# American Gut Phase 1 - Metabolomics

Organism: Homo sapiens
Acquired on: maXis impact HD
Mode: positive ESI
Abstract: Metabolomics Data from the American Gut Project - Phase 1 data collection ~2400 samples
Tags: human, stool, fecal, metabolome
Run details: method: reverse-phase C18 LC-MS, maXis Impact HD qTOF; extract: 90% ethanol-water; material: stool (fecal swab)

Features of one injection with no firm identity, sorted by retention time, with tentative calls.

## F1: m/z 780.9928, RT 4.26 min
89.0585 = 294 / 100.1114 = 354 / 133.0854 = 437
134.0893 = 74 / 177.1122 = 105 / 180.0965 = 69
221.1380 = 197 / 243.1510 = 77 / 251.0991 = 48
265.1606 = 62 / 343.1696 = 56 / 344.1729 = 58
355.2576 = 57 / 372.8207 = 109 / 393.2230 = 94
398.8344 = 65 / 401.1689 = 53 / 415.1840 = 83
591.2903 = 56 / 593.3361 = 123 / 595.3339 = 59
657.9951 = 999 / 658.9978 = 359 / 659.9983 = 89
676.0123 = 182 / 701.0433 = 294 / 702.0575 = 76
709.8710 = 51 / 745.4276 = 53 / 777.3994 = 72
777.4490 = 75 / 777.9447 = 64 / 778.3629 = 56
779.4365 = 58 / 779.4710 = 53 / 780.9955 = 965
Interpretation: By mass alone: 100.1114 C6H14N+, 89.0585 C4H9O2+. No confident formula. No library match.

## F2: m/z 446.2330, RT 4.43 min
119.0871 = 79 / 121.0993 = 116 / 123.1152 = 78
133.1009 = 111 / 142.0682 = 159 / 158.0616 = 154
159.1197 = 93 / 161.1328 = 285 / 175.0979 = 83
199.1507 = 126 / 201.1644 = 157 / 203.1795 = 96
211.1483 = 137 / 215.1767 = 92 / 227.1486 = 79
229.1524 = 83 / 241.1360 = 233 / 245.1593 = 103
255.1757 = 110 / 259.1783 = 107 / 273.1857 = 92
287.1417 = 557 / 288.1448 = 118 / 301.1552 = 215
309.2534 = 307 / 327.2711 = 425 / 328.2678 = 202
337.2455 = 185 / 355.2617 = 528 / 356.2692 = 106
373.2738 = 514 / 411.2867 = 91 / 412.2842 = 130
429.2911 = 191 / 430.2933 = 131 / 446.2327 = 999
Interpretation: By mass alone: 161.1328 C12H17+, 133.1009 C10H13+. No confident formula. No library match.

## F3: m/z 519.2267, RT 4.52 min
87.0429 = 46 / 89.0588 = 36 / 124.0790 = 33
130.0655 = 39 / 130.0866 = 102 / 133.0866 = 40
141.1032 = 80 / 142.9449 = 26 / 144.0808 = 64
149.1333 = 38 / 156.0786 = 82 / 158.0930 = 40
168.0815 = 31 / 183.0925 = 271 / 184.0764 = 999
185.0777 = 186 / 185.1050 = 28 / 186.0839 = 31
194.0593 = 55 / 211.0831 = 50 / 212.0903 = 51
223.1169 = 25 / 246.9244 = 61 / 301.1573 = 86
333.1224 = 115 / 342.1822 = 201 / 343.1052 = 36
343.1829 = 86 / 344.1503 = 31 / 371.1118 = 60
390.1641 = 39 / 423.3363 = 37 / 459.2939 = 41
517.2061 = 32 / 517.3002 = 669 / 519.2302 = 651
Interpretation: By mass alone: 144.0808 C10H10N+, 130.0866 C6H12NO2+. No confident formula. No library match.

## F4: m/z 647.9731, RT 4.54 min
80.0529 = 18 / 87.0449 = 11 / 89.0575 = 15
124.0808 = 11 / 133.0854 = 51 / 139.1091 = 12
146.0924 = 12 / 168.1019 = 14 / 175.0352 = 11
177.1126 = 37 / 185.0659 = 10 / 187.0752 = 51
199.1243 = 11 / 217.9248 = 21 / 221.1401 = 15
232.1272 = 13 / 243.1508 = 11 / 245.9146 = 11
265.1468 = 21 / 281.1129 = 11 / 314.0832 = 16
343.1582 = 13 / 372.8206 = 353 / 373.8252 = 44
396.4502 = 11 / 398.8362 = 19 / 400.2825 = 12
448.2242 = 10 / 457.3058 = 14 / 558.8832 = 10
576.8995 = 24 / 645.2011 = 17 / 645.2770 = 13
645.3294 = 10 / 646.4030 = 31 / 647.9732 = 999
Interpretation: Reads as inorganic or metal-containing ion. Estimated probability 0.80.

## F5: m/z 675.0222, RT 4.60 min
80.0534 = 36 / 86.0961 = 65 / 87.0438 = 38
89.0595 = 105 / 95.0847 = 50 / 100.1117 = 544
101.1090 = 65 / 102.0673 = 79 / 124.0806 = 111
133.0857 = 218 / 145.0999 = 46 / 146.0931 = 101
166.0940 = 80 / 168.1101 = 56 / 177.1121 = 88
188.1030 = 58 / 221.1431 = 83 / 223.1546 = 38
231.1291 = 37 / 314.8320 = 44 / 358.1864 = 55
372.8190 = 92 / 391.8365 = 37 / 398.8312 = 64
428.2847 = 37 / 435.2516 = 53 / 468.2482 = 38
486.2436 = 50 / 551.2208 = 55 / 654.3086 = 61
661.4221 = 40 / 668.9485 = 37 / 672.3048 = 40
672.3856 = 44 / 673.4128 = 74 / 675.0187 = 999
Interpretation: By mass alone: 100.1117 C6H14N+, 95.0847 C7H11+, 89.0595 C4H9O2+, 87.0438 C4H7O2+, 86.0961 C5H12N+. No confident formula. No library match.

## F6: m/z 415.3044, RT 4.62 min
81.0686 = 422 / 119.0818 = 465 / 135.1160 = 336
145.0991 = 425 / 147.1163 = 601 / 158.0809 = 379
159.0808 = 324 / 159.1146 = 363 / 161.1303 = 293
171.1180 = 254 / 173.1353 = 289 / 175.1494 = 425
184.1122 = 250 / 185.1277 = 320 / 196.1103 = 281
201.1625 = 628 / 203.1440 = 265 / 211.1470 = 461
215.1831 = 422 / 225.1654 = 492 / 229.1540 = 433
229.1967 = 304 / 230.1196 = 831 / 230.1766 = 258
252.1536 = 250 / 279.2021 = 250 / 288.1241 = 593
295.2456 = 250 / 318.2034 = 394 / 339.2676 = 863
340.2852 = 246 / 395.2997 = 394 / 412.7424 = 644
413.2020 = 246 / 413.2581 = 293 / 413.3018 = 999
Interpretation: By mass alone: 147.1163 C11H15+, 135.1160 C10H15+. No confident formula. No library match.

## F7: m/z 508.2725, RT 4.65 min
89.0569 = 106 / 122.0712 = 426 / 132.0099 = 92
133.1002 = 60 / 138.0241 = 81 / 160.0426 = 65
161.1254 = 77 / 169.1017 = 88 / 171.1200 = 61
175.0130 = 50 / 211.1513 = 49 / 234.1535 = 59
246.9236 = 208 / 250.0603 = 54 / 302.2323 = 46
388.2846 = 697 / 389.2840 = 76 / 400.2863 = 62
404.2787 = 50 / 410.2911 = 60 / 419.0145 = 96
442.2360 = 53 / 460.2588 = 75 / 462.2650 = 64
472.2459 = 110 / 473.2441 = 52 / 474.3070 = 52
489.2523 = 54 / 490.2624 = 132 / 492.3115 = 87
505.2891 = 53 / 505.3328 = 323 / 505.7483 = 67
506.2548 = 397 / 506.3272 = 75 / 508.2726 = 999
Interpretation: Precursor loses H2O to 490.2624. By mass alone: 169.1017 C13H13+, 133.1002 C10H13+. No confident formula. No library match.

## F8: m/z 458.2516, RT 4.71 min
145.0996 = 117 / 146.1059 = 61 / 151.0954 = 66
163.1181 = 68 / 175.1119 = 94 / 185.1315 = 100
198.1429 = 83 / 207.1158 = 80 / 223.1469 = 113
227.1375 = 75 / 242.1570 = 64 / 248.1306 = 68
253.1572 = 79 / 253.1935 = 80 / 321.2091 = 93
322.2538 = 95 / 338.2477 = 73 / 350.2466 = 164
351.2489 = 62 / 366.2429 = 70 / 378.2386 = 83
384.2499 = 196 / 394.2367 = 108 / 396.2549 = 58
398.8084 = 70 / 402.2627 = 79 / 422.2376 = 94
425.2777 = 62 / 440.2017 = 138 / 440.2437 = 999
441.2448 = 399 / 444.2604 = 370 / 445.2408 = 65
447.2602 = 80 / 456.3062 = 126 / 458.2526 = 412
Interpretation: Precursor loses CH2O2 + H2O to 394.2367, C2H2O3 to 384.2499. No confident formula. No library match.

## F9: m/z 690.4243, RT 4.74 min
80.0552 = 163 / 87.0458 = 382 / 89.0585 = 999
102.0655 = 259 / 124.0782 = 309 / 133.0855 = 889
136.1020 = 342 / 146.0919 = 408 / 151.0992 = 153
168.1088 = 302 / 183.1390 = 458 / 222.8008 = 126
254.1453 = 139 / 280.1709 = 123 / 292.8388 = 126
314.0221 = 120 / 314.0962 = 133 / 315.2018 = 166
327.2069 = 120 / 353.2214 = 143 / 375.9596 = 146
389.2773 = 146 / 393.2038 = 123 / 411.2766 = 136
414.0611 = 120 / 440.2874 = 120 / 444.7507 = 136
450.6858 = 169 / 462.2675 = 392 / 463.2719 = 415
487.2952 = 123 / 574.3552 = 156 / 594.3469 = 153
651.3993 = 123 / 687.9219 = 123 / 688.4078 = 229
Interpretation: By mass alone: 102.0655 C3H8N3O+, 89.0585 C4H9O2+. No confident formula. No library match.

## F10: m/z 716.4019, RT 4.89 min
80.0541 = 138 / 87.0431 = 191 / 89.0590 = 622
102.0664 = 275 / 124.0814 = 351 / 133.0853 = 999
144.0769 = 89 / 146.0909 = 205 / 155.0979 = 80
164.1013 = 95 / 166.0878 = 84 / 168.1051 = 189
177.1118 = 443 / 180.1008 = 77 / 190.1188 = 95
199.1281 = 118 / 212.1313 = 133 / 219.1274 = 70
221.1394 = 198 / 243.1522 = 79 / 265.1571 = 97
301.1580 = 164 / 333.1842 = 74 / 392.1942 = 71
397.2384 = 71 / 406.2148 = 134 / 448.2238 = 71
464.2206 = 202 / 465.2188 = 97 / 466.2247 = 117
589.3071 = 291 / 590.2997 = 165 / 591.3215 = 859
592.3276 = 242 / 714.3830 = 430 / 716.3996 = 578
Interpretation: By mass alone: 146.0909 C5H12N3O2+, 89.0590 C4H9O2+, 87.0431 C4H7O2+. No confident formula. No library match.

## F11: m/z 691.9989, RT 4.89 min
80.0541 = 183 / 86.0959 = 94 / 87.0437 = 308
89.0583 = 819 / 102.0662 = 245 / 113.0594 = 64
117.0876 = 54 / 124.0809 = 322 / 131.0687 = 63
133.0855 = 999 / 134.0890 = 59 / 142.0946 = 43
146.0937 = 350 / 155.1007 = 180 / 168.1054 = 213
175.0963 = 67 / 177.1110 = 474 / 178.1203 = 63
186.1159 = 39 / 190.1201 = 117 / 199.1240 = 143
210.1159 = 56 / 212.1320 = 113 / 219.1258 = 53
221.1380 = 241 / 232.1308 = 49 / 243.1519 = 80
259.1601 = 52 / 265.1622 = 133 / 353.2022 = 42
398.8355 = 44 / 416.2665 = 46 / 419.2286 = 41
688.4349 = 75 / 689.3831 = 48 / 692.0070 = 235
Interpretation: By mass alone: 87.0437 C4H7O2+, 86.0959 C5H12N+. No confident formula. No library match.

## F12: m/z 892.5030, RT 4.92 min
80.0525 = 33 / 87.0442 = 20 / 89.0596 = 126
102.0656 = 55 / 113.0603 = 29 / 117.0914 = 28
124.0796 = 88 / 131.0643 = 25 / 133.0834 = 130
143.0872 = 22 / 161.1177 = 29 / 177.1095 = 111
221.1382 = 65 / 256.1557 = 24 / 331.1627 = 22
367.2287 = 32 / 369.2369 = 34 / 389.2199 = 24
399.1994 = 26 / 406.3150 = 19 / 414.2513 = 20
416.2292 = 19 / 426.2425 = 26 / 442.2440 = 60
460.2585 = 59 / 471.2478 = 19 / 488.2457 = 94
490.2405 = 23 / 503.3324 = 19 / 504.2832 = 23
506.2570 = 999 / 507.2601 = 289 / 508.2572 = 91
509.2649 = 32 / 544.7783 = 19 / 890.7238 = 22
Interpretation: By mass alone: 102.0656 C3H8N3O+, 89.0596 C4H9O2+. No confident formula. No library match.

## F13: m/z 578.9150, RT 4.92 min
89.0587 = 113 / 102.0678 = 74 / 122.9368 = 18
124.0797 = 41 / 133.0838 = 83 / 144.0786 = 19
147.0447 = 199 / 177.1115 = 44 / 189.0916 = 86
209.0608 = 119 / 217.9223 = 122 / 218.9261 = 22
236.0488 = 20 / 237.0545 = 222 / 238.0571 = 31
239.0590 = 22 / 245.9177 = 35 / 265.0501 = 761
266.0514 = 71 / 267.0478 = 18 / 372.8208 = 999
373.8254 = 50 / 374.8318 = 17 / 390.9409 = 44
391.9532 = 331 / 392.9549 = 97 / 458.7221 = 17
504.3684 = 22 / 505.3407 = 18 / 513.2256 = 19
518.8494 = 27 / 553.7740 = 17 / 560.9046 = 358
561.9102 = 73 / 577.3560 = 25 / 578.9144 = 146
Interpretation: Precursor loses H2O to 560.9046. By mass alone: 89.0587 C4H9O2+. No confident formula. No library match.

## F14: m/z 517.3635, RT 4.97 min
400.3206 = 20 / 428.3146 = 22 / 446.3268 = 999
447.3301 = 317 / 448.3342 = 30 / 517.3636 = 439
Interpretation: Ranked ion formulas (unconfirmed): C30H49N2O5+ (91% of fragment height). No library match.

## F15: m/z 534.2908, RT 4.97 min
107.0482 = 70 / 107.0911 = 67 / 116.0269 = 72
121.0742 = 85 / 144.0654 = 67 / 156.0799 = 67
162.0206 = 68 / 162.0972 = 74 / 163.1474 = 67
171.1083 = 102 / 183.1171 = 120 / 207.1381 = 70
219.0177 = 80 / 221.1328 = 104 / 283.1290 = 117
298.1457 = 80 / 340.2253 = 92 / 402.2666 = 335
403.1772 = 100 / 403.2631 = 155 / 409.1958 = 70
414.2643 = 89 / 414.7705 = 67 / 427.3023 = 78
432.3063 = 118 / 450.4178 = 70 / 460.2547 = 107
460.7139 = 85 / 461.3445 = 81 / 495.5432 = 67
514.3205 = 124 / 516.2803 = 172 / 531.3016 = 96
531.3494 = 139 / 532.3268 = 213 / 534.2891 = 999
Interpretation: Precursor loses H2O to 516.2803. By mass alone: 163.1474 C12H19+, 156.0799 C11H10N+, 144.0654 C6H10NO3+. No confident formula. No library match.

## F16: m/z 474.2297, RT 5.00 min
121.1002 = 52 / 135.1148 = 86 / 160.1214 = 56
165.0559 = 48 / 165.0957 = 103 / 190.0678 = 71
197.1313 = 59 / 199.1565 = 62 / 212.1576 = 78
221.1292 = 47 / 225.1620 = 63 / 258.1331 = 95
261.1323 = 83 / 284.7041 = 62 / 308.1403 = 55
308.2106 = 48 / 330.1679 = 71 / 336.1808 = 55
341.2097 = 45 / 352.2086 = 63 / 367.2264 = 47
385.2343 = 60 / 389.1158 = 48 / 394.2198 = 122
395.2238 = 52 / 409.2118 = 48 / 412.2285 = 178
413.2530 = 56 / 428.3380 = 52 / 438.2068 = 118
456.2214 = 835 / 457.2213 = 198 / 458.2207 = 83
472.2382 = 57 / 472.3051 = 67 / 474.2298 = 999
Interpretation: Precursor loses 2 H2O to 438.2068. Ranked ion formulas (unconfirmed): C20H37NNaO10+ (68% of fragment height). Top candidate: [M+Na]+ of C20H37NO10. If C20H37NNaO10+: fragment formulas: 456.2214 C20H35NNaO9+, 412.2285 C19H35NNaO7+, 394.2198 C19H33NNaO6+, 336.1808 C18H26NO5+, 261.1323 C12H21O6+, 258.1331 C12H20NO5+, 197.1313 C15H17+, 190.0678 C5H13NNaO5+, 121.1002 C9H13+. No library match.
